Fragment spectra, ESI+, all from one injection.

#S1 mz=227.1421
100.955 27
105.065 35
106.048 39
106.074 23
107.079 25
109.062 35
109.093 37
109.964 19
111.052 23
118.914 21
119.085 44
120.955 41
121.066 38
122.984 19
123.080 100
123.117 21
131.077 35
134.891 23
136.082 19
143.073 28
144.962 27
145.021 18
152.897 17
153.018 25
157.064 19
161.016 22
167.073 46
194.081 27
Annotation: By mass alone: 123.117 C9H15+, 119.085 C9H11+. No formula scored well. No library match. tR 10.4 min.

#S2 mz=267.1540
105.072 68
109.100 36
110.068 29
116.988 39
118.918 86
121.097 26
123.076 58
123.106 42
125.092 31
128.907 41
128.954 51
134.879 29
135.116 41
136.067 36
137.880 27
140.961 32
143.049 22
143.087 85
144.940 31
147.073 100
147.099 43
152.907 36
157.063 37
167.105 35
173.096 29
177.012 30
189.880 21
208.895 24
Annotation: Neutral losses: C6H10O4 to 121.097. By mass alone: 121.097 C4H13N2O2+. No formula scored well. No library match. tR 10.5 min.

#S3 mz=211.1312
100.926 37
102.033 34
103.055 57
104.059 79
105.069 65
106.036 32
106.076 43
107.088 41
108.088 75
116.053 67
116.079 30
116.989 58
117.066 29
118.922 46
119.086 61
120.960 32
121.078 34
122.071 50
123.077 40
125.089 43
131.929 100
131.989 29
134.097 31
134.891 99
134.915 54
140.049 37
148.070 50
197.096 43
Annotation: By mass alone: 134.097 C9H12N+, 122.071 C6H8N3+. No formula scored well. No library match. tR 10.6 min.

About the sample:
Listed for the study as a whole: rat, mouse
MS platform: 6530 QTOF/MS
Preparation in this study: Plasma samples from orally dosed animals analysed by LC-MS/MS on an Agilent 6530 QTOF.
Material: plasma
Title: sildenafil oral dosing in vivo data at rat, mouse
